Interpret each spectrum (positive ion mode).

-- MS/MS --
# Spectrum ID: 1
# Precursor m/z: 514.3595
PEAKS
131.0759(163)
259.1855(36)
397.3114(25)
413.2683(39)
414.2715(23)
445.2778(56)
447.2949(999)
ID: Likely formula C24H48O10 ([M+NH4]+, ion C24H52NO10+). A better scan would help confirm this. Elutes at 312 s.
Peak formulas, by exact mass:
- 447.2949: C23H43O8+ loss of CH9NO2
Possible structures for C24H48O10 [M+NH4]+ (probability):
- CC(O)COC(C)COC(C)COC(C)COC(C)COC(C)COC(C)COC(C)C(=O)O (in silico) (12%)
- something else (88%)

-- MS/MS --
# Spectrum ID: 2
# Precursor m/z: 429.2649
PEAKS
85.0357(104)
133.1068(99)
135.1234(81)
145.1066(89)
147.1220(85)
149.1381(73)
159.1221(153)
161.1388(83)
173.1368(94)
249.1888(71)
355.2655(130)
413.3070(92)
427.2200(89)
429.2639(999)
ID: Best ion formula, uncertain: C24H38NaO5+. A better scan would help confirm this. Elutes at 314 s.

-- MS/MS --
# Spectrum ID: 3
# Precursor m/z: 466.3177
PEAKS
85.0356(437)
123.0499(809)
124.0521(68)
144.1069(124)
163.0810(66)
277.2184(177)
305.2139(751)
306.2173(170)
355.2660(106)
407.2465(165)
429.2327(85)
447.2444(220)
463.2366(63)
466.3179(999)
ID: The ion is C26H44NO6+. Elutes at 315 s.

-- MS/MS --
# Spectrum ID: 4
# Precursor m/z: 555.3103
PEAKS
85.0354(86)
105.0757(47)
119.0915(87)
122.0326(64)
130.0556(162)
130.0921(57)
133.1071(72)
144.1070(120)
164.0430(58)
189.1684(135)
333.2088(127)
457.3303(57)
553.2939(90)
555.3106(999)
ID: Losses from the precursor: H3PO4 to 457.3303. No confident formula. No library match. Elutes at 316 s.

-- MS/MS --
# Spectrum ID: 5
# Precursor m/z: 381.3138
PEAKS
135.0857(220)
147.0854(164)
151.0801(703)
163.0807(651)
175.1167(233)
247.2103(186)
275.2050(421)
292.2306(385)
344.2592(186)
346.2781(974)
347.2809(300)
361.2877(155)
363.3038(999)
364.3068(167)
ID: Best ion formula, uncertain: C22H41N2O3+. A better scan would help confirm this. Some main peaks are unassigned, so the spectrum may be mixed. Elutes at 317 s.

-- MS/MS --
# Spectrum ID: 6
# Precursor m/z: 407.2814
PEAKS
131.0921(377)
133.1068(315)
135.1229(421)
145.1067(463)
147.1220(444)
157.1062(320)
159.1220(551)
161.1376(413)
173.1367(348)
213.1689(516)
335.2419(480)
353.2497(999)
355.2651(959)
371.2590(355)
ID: The ion is C24H39O5+. A better scan would help confirm this. Some main peaks are unassigned, so the spectrum may be mixed. Elutes at 319 s.

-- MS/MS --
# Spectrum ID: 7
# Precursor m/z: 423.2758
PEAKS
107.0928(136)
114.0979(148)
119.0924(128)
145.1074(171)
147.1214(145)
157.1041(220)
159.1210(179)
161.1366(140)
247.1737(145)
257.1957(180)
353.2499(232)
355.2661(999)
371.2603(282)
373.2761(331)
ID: The ion is C24H39O6+. Elutes at 319 s.

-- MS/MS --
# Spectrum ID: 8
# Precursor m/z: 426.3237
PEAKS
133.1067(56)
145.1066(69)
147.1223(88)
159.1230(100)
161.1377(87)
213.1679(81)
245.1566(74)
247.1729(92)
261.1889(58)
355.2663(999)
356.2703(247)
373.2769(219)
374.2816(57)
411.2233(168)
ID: [M+NH4]+ of C24H40O5; a weak lead is cholic acid, CC(CCC(=O)O)C1CCC2C3C(O)CC4CC(O)CCC4(C)C3CC(O)C12C or something close to it. A better scan would help confirm this. Elutes at 321 s.
Peak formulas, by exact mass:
- 355.2663: C24H35O2+ loss of H9NO3
- 373.2769: C24H37O3+ loss of 2 H2O + NH3
Possible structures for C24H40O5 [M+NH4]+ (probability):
- cholic acid, CC(CCC(=O)O)C1CCC2C3C(O)CC4CC(O)CCC4(C)C3CC(O)C12C (8%)
- 1,3,12-Trihydroxycholan-24-oic acid, CC(CCC(=O)O)C1CCC2C3CCC4CC(O)CC(O)C4(C)C3CC(O)C12C (4%)
- CC(CCC(=O)O)C1CC(O)C2C3CCC4CC(O)CCC4(C)C3C(O)CC12C (3%)
- something else (85%)

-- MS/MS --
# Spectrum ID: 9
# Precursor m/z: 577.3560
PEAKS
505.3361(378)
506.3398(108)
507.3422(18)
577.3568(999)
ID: Likely formula C27H54O11 ([M+Na]+, ion C27H54NaO11+). This ion alone may not settle the call. Elutes at 325 s.

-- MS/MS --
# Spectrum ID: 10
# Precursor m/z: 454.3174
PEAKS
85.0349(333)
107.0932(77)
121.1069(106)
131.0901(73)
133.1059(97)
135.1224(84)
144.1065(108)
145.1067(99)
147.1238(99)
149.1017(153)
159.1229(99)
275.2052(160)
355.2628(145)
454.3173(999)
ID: Best ion formula, uncertain: C25H44NO6+. A better scan would help confirm this. Elutes at 326 s.

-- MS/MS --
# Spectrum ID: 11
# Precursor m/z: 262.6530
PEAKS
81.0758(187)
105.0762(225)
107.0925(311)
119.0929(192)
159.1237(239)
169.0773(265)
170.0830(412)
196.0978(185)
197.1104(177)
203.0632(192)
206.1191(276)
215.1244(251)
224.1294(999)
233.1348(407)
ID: No confident formula. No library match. Elutes at 327 s.

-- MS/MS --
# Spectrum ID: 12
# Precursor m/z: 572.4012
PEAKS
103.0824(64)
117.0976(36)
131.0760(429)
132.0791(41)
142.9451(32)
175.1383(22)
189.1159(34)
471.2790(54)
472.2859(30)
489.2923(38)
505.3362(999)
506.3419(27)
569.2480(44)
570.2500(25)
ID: Likely formula C27H54O11 ([M+NH4]+, ion C27H58NO11+). Class: Organooxygen compounds. A better scan would help confirm this. Elutes at 327 s.
Peak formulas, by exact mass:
- 471.2790: C21H43O11+ loss of C6H15N
- 505.3362: C26H49O9+ loss of CH9NO2
Possible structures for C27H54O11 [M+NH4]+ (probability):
- CC(O)COC(C)COC(C)COC(C)COC(C)COC(C)COC(C)COC(C)COC(C)C(=O)O (in silico) (19%)
- CC(O)COC(C)COC(C)COC(C)C(=O)OC(C)COC(C)COC(C)COC(C)COC(C)CO (6%)
- CC(O)COC(C)COC(C)COC(C)COC(C)COC(C)COC(C)COC(C)COCCC(=O)O (3%)
- something else (72%)

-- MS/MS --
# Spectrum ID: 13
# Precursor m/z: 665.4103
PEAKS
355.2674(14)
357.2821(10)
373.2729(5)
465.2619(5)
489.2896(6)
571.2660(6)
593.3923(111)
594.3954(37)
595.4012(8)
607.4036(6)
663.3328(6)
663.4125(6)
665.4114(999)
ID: Tentative formulas, best first: C40H57O8+, score 0.17. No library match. Elutes at 331 s.

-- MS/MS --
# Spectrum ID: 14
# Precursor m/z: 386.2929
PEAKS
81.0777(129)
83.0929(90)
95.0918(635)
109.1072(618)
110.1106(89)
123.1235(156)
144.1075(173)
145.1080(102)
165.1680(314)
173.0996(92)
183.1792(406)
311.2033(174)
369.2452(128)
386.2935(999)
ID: The ion is C21H40NO5+. A better scan would help confirm this. Some main peaks are unassigned, so the spectrum may be mixed. Elutes at 332 s.

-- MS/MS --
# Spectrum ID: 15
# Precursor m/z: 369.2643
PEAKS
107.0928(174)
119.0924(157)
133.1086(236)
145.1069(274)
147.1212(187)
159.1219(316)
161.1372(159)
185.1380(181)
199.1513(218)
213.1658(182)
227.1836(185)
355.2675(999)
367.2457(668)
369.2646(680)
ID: Best ion formula, uncertain: C21H37O5+. This ion alone may not settle the call. Some main peaks are unassigned, so the spectrum may be mixed. Elutes at 332 s.

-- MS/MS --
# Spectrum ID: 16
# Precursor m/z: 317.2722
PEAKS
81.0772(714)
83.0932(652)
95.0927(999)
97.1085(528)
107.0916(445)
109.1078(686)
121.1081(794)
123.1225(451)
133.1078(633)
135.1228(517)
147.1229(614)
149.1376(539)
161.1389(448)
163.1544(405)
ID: Likely formula C18H36O4 ([M+H]+, ion C18H37O4+). Some main peaks are unassigned, so the spectrum may be mixed. Elutes at 336 s.

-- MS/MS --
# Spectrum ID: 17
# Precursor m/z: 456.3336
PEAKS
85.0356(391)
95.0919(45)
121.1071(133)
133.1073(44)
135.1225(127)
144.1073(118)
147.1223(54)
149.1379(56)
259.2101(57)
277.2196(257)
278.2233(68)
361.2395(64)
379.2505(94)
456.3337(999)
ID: Best ion formula, uncertain: C25H46NO6+. Elutes at 336 s.

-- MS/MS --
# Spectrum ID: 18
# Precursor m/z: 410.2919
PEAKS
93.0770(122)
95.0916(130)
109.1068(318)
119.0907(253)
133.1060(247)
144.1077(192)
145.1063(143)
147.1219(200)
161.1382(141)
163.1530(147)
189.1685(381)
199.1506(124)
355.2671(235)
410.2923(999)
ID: Best ion formula, uncertain: C23H40NO5+. Some main peaks are unassigned, so the spectrum may be mixed. Elutes at 337 s.

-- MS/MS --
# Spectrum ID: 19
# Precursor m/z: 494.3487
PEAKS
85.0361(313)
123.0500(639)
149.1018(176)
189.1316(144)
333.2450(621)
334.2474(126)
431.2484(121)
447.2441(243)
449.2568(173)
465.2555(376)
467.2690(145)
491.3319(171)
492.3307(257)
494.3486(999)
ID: Best ion formula, uncertain: C28H48NO6+. A better scan would help confirm this. Elutes at 337 s.

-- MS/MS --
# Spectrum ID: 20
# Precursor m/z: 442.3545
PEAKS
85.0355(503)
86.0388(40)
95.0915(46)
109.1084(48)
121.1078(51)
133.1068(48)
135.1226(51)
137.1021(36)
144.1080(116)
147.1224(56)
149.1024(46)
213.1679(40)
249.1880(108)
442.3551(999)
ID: Best ion formula, uncertain: C25H48NO5+. A better scan would help confirm this. Elutes at 341 s.

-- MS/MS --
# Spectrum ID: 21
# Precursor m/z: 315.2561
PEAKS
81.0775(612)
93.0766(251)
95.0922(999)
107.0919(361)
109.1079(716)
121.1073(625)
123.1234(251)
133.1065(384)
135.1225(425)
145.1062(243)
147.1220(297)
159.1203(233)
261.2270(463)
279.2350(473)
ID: Likely formula C18H34O4 ([M+H]+, ion C18H35O4+). Some main peaks are unassigned, so the spectrum may be mixed. Elutes at 343 s.

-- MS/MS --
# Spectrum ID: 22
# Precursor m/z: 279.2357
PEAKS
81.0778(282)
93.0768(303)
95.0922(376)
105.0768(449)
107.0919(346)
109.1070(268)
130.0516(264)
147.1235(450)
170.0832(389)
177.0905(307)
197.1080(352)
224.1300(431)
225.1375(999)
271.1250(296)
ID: No confident formula. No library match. Elutes at 345 s.

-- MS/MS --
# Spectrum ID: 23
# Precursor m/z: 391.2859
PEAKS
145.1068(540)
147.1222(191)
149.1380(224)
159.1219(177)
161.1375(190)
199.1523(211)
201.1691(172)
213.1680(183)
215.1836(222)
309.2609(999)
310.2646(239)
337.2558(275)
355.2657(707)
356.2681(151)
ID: The ion is C24H39O4+. A better scan would help confirm this. Some main peaks are unassigned, so the spectrum may be mixed. Elutes at 346 s.

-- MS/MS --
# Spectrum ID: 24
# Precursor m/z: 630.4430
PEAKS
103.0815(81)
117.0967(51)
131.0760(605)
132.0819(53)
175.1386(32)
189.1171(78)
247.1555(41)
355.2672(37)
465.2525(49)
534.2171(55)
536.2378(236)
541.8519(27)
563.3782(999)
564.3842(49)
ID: Likely formula C30H60O12 ([M+NH4]+, ion C30H64NO12+). A better scan would help confirm this. Elutes at 349 s.
Peak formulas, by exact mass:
- 247.1555: C12H23O5+
- 563.3782: C29H55O10+ loss of CH9NO2
Possible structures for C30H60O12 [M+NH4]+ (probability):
- CC(O)COC(C)COC(C)COC(C)COC(C)COC(C)COC(C)COC(C)COC(C)COC(C)C(=O)O (in silico) (14%)
- CC(O)COC(C)COC(C)COC(C)COC(C)COC(C)COC(C)COC(C)COC(C)COCCC(=O)O (5%)
- something else (81%)

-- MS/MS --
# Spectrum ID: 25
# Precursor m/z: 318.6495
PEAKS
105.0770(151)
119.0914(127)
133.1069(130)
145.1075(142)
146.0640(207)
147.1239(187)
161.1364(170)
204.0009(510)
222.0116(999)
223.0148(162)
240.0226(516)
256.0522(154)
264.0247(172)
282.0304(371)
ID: No confident formula. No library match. Elutes at 353 s.

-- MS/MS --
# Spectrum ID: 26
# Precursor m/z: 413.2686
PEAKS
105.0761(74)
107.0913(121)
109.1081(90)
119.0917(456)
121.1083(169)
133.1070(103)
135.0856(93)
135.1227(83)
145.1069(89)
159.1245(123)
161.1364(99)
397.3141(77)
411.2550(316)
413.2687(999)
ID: Likely formula C24H38O4 ([M+Na]+, ion C24H38NaO4+). Some main peaks are unassigned, so the spectrum may be mixed. Elutes at 355 s.

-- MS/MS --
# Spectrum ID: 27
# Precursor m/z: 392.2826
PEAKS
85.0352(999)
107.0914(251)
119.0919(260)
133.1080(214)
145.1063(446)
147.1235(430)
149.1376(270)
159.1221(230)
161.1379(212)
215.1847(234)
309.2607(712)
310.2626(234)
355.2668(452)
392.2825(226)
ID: Best ion formula, uncertain: C23H38NO4+. A better scan would help confirm this. Some main peaks are unassigned, so the spectrum may be mixed. Elutes at 356 s.

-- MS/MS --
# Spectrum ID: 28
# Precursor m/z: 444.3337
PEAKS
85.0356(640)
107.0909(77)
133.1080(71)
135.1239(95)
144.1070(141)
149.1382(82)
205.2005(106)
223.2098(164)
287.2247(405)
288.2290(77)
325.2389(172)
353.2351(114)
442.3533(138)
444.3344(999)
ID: Best ion formula, uncertain: C24H46NO6+. Elutes at 358 s.

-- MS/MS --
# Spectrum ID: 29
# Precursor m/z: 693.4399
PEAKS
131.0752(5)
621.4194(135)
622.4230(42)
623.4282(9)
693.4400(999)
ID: Likely formula C33H66O13 ([M+Na]+, ion C33H66NaO13+). This ion alone may not settle the call. Elutes at 361 s.

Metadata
Sample origin: Mus musculus
Mass spectrometer: impact
Study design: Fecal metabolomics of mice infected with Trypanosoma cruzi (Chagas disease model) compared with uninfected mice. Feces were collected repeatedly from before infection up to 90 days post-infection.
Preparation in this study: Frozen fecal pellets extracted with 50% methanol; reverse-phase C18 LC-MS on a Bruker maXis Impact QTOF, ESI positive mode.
Sample metadata: health: Chagas disease (infected); material: feces; method: LC-MS C18 positive ESI, maXis Impact; infection phase: post; latitude and longitude as deposited: 32.84 N, 117.26 W; treatment: Trypanosoma cruzi infection (CL+Luc); time: day 21 post-infection; extract: 50% methanol
